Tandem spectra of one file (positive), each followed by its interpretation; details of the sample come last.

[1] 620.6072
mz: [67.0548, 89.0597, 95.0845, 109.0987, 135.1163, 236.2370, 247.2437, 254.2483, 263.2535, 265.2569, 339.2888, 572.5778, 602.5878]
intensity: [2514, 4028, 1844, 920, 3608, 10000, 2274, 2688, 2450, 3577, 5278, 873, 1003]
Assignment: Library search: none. No confident formula. By mass alone: 135.1163 C10H15+, 89.0597 C4H9O2+, 67.0548 C5H7+. Often a marker: 89.0597 (polyethylene glycol unit); isomers are possible. Elutes at 7.0 min.

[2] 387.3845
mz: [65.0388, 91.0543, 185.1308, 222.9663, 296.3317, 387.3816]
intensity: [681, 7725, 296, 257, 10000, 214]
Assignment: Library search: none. No confident formula. By mass alone: 91.0543 C7H7+, 65.0388 C5H5+. Often a marker: 91.0543 (benzyl or tropylium); isomers are possible. Elutes at 4.9 min.

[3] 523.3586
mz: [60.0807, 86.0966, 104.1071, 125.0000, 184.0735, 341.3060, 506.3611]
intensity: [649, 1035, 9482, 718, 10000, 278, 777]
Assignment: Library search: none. No confident formula. By mass alone: 104.1071 C5H14NO+, 86.0966 C5H12N+, 60.0807 C3H10N+. Often a marker: 104.1071 (choline); isomers are possible. Elutes at 4.1 min.

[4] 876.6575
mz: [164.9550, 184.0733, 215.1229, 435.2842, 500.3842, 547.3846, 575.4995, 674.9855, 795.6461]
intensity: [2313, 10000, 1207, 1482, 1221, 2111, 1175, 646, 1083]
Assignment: Ion formula probably C51H91NO8P+. Elutes at 6.8 min.
Assigned peaks: 184.0733: C5H15NO4P+; 435.2842: C22H44O6P+; 500.3842: C28H55NO4P+; 575.4995: C37H67O4+

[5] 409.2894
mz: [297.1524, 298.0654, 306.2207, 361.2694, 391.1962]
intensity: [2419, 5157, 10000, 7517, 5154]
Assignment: Ion formula probably C26H37N2O2+. Elutes at 3.1 min.

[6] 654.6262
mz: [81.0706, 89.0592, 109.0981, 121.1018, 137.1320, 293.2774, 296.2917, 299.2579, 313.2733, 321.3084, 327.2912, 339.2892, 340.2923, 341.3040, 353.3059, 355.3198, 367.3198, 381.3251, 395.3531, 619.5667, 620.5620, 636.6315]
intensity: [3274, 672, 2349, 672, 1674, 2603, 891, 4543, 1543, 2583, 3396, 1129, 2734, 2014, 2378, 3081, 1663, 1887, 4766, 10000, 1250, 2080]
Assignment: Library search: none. No confident formula. By mass alone: 137.1320 C10H17+, 121.1018 C9H13+, 89.0592 C4H9O2+, 81.0706 C6H9+. Elutes at 7.2 min.

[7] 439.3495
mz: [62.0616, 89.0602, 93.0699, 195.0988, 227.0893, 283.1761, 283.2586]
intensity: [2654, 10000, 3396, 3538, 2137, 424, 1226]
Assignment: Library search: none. No confident formula. By mass alone: 93.0699 C7H9+, 89.0602 C4H9O2+. Often a marker: 89.0602 (polyethylene glycol unit); isomers are possible. Elutes at 5.3 min.

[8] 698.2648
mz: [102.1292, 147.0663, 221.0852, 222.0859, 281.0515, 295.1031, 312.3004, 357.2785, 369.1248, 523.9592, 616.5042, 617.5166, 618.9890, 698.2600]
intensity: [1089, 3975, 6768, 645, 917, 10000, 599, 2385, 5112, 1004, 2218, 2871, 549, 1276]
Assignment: Likely siloxane background ion. Elutes at 6.9 min.

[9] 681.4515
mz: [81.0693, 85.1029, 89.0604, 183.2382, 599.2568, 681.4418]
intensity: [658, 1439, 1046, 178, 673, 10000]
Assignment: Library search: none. No confident formula. By mass alone: 89.0604 C4H9O2+, 81.0693 C6H9+. Often a marker: 89.0604 (polyethylene glycol unit); isomers are possible. Elutes at 3.4 min.

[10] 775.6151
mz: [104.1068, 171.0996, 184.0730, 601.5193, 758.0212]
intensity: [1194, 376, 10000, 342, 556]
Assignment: Probably PE-Cer 44:5;O2, C46H85N2O6P, as [M+H-H2O]+. Elutes at 6.8 min.
Assigned peaks: 104.1068: C5H14NO+; 184.0730: C5H15NO4P+

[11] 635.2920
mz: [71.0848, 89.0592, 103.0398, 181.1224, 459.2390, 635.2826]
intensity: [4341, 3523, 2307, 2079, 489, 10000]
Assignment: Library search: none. Formula candidates: C36H43O10+, score 0.13; C29H47O15+, score 0.11. By mass alone: 103.0398 C4H7O3+, 89.0592 C4H9O2+, 71.0848 C5H11+. Often a marker: 89.0592 (polyethylene glycol unit); isomers are possible. Elutes at 3.1 min.

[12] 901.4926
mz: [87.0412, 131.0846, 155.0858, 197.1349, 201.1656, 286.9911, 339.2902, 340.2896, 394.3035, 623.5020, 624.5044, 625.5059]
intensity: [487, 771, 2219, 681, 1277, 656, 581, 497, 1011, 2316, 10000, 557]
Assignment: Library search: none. No confident formula. By mass alone: 155.0858 C12H11+, 131.0846 C10H11+. Elutes at 5.3 min.

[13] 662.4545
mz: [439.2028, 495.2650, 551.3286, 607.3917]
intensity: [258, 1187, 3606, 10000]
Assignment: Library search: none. Formula candidates: C34H64NO11+, score 0.10. Elutes at 6.6 min.

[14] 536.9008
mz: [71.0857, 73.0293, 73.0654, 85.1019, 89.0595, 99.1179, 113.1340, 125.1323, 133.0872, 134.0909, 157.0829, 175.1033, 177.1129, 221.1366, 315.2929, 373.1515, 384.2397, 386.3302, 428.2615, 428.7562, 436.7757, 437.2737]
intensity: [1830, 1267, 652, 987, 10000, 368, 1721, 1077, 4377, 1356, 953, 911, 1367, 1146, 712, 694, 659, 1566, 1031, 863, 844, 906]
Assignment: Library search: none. No confident formula. By mass alone: 125.1323 C9H17+, 89.0595 C4H9O2+, 85.1019 C6H13+, 73.0654 C4H9O+, 73.0293 C3H5O2+, 71.0857 C5H11+. Often a marker: 89.0595 (polyethylene glycol unit); isomers are possible. Elutes at 3.3 min.

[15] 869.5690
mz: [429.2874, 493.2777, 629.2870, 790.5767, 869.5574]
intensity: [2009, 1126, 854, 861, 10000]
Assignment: Ion formula probably C42H86KO15+. Another ion of the same compound would help confirm this. Elutes at 3.0 min.

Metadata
Instrument: 6560 Q-TOF LC/MS
Study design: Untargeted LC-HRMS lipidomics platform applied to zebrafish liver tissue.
Run type: pooled QC
Project: Lipidomics of zebrafish liver tissues
Repository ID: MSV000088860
